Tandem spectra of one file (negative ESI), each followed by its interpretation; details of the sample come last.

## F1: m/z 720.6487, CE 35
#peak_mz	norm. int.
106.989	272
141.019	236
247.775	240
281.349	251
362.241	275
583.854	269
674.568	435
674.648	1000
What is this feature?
Probably Cer 44:2;O2, C44H85NO3, as [M+HCOO]-. Some main peaks are unassigned, so the spectrum may be mixed. tR 10.6 min.

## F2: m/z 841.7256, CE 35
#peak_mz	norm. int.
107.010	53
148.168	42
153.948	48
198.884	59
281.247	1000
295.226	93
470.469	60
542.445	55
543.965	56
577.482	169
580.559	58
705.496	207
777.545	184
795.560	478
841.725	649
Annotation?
Best ion formula, uncertain: C50H98NO8-. What was isolated is the M+1 isotope of that ion. tR 10.6 min.

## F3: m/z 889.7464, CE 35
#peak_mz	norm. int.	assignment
279.231	189	C18H31O2-
281.247	1000	C18H33O2-
282.250	54
297.242	81	C18H33O3-
299.257	149	C18H35O3-
561.485	132	C36H65O4-
579.495	59	C36H67O5-
843.740	933	C54H99O6- loss of CH2O2
Which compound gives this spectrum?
Best ion formula, uncertain: C55H101O8-. tR 10.6 min.

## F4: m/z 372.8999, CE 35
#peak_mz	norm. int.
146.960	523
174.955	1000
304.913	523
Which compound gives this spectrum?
Reads as inorganic or metal-containing ion. tR 10.6 min.

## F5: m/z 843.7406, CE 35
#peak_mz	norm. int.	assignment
279.231	144	C18H31O2-
281.247	1000	C18H33O2-
297.242	104	C18H33O3-
299.257	105	C18H35O3-
434.111	41
452.680	40
561.487	175	C36H65O4-
563.497	48	C36H67O4-
579.495	47	C36H67O5-
609.643	43
843.741	686	C54H99O6- (precursor)
What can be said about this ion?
Ion C54H99O6-, likely [M-H]- of C54H100O6; structure open. tR 10.6 min.
Chance of each structure for C54H100O6 [M-H]-: CCCCCCCCC=CCCCCCCCC(=O)OC(CC=CCCCCCCCC(=O)OC(CCCCCC)CCCCCCCCCCC(=O)O)CCCCCC: 50%; 9,10-bis[[(Z)-octadec-9-enoyl]oxy]octadecanoic acid, CCCCCCCCC=CCCCCCCCC(=O)OC(CCCCCCCC)C(CCCCCCCC(=O)O)OC(=O)CCCCCCCC=CCCCCCCCC: 6%; something else: 44%

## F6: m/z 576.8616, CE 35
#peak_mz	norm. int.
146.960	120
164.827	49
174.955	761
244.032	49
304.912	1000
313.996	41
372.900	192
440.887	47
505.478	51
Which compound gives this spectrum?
Reads as inorganic or metal-containing ion. tR 10.6 min.

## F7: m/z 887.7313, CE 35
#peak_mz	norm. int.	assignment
118.054	45
172.162	53
277.216	100	C18H29O2-
281.247	1000	C18H33O2-
295.226	203	C18H31O3-
369.249	59	C17H37O8-
474.789	63
577.482	119	C36H65O5-
757.738	66	C51H97O3- loss of C4H2O5
841.726	841	C54H97O6- loss of CH2O2
Identity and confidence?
Best ion formula, uncertain: C55H99O8-. tR 10.6 min.

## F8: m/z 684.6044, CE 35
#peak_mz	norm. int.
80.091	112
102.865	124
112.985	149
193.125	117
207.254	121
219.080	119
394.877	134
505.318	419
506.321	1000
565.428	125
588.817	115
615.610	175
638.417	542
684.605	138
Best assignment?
Best ion formula, uncertain: C42H83ClNO3-. Another ion of the same compound would help confirm this. Some main peaks are unassigned, so the spectrum may be mixed. tR 10.6 min.

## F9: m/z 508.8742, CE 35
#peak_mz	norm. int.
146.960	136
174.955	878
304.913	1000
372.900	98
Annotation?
Reads as inorganic or metal-containing ion. tR 10.6 min.

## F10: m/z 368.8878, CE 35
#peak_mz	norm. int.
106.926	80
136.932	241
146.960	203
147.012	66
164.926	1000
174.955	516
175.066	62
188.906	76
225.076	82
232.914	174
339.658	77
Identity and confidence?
Reads as inorganic or metal-containing ion. The spectrum may be mixed. tR 10.6 min.

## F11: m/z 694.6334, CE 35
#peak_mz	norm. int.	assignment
174.955	151
220.792	73
288.936	98
337.138	79
355.004	70
392.388	250	C26H50NO-
650.641	1000	C42H84NO3- loss of CO2
Best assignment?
Ion formula C43H84NO5-; adduct and structure open. Likely class: Sphingolipids. This scan alone may not settle the call. tR 10.6 min.

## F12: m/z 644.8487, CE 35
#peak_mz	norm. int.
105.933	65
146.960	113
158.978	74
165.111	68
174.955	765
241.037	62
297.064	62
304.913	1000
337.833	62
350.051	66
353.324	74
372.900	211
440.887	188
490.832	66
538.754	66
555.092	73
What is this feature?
Reads as inorganic or metal-containing ion. tR 10.6 min.

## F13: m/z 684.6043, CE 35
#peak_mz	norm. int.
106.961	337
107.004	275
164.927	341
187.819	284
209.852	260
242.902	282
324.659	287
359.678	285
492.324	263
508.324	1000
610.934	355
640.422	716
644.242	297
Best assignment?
Best ion formula, uncertain: C42H83ClNO3-. Another ion of the same compound would help confirm this. Some main peaks are unassigned, so the spectrum may be mixed. tR 10.6 min.

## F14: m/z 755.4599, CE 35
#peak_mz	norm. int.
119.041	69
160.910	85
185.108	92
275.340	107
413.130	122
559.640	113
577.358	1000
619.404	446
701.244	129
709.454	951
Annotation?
Tentative formulas, best first: C46H63N2O7- 0.16. Neutral losses: CH2O2 to 709.454. The spectrum may be mixed. tR 10.6 min.

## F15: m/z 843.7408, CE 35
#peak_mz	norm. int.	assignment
257.723	41
279.231	161	C18H31O2-
281.247	1000	C18H33O2-
297.243	69	C18H33O3-
299.258	102	C18H35O3-
561.485	87	C36H65O4-
563.500	56	C36H67O4-
825.943	47
843.741	621	C54H99O6- (precursor)
What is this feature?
Ion C54H99O6-, likely [M-H]- of C54H100O6; structure open. tR 10.6 min.
Chance of each structure for C54H100O6 [M-H]-: CCCCCCCCC=CCCCCCCCC(=O)OC(CC=CCCCCCCCC(=O)OC(CCCCCC)CCCCCCCCCCC(=O)O)CCCCCC: 50%; 9,10-bis[[(Z)-octadec-9-enoyl]oxy]octadecanoic acid, CCCCCCCCC=CCCCCCCCC(=O)OC(CCCCCCCC)C(CCCCCCCC(=O)O)OC(=O)CCCCCCCC=CCCCCCCCC: 6%; something else: 44%

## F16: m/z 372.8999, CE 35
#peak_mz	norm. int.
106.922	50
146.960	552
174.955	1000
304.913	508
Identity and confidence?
Reads as inorganic or metal-containing ion. tR 10.6 min.

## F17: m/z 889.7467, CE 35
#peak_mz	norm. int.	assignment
279.231	217	C18H31O2-
281.247	1000	C18H33O2-
282.250	58
297.242	89	C18H33O3-
299.257	106	C18H35O3-
352.734	42
447.975	43
460.941	41
561.486	116	C36H65O4-
563.500	78	C36H67O4-
578.986	48
579.496	69	C36H67O5-
811.235	44
843.740	884	C54H99O6- loss of CH2O2
Annotation?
Best ion formula, uncertain: C55H101O8-. tR 10.6 min.

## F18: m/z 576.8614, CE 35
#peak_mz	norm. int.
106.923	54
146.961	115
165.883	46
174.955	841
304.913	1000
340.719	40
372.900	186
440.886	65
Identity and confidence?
Reads as inorganic or metal-containing ion. tR 10.6 min.

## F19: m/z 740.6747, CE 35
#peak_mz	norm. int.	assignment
85.879	87
86.008	87
90.039	121
99.101	129
101.097	103	C6H13O-
105.940	107
107.001	128
110.856	106
114.069	129
114.140	111
147.820	144
154.024	155
206.955	179
268.105	199
295.261	245	C19H35O2-
509.079	200
694.670	1000	C44H88NO4- loss of CH2O2
709.177	200
Best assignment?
Best ion formula, uncertain: C45H90NO6-. tR 10.6 min.

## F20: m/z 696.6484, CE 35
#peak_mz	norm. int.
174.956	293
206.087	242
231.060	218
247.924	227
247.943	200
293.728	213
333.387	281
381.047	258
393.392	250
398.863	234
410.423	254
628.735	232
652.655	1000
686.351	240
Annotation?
Ion formula C43H86NO5-; adduct and structure open. This scan alone may not settle the call. Some main peaks are unassigned, so the spectrum may be mixed. tR 10.6 min.

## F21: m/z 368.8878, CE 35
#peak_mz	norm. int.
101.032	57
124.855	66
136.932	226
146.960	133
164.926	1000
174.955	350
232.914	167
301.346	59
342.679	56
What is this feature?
Reads as inorganic or metal-containing ion. The spectrum may be mixed. tR 10.6 min.

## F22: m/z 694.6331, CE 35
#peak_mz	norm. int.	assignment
111.057	91
169.135	95
200.212	110
246.904	77
280.775	102
349.346	146	C24H45O-
392.388	350	C26H50NO-
507.841	102
648.531	225
648.628	1000	C42H82NO3- loss of CH2O2
Which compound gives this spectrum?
Ion formula C43H84NO5-; adduct and structure open. Likely class: Sphingolipids. This scan alone may not settle the call. tR 10.6 min.

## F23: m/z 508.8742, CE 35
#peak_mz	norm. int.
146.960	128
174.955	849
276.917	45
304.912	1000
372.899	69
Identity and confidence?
Reads as inorganic or metal-containing ion. tR 10.6 min.

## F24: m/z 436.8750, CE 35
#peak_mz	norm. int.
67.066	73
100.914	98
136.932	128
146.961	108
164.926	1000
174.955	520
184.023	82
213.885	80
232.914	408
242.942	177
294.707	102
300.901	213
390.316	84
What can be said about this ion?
Reads as inorganic or metal-containing ion. tR 10.6 min.

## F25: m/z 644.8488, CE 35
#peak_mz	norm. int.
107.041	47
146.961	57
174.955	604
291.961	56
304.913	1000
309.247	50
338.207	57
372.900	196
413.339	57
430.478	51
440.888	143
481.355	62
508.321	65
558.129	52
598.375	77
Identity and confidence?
Reads as inorganic or metal-containing ion. tR 10.7 min.

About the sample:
Source: Homo sapiens
MS platform: Obitrap ID-X Tribrid
Decomposition stage: Skeletonised
Method: HILIC, negative ESI, metabolomics
Material: tibial bone
Clinical group: deceased body donor
Time: 872 days post-mortem
Dataset: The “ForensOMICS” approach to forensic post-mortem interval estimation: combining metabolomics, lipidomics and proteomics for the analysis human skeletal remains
